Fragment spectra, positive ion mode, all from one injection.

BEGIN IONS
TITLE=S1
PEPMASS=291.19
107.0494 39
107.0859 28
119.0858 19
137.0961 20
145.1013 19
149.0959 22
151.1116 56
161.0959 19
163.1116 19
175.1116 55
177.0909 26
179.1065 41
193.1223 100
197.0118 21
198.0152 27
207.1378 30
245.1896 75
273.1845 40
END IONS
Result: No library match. No confident formula. Small ions: 145.1013 C11H13+, 119.0858 C9H11+, 107.0859 C8H11+. tR 290 s.

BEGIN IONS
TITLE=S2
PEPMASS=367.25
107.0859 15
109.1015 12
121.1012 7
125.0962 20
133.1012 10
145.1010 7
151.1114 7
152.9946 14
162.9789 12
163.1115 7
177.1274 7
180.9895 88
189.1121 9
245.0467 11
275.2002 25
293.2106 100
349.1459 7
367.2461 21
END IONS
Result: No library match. No confident formula. Small ions: 163.1115 C11H15O+, 151.1114 C10H15O+, 145.1010 C11H13+, 133.1012 C10H13+, 125.0962 C8H13O+, 109.1015 C8H13+, 107.0859 C8H11+. tR 285 s.

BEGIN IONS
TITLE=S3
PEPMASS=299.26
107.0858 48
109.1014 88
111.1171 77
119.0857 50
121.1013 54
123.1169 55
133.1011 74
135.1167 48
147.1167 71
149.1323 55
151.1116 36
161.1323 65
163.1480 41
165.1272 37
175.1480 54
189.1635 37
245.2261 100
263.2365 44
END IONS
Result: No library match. No confident formula. Small ions: 123.1169 C9H15+, 111.1171 C8H15+, 109.1014 C8H13+. tR 289 s.

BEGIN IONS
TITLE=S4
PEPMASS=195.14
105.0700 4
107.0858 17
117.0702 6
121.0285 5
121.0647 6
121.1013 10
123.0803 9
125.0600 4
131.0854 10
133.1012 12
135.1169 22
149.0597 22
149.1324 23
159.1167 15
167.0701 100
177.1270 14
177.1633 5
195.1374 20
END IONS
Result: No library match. No confident formula. Small ions: 135.1169 C10H15+, 133.1012 C10H13+, 107.0858 C8H11+. tR 283 s.

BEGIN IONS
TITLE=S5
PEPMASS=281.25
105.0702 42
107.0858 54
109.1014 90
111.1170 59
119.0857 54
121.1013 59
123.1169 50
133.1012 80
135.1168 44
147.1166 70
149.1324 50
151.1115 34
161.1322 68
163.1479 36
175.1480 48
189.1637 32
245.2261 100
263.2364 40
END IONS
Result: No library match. No confident formula. tR 289 s.

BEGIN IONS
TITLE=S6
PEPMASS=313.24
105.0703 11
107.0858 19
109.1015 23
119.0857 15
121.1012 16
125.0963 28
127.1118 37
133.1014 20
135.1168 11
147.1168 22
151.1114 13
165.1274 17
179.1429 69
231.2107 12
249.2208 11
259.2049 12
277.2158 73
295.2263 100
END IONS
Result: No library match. No confident formula. Small ions: 135.1168 C10H15+, 109.1015 C8H13+, 107.0858 C8H11+, 105.0703 C8H9+. tR 289 s.

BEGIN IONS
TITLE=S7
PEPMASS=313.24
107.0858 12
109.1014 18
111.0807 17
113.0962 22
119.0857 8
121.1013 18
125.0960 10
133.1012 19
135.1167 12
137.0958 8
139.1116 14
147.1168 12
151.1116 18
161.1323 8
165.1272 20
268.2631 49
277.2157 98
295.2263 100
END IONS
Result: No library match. No confident formula. Small ions: 135.1167 C10H15+, 113.0962 C7H13O+, 111.0807 C7H11O+, 109.1014 C8H13+, 107.0858 C8H11+. tR 282 s.

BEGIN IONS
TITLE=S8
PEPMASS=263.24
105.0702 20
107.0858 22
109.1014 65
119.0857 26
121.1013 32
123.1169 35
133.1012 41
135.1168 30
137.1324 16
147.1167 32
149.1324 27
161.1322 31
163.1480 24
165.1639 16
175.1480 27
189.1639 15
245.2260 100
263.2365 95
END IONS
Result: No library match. No confident formula. tR 289 s.

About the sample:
Listed for the study as a whole: Homo sapiens, Felis catus
Instrument: qExactive
Preparation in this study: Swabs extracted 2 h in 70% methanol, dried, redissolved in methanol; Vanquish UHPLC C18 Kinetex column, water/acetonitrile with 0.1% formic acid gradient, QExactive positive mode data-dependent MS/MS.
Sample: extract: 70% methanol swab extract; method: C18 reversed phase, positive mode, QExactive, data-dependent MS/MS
Project: Fermentation Festival Samples GNPS
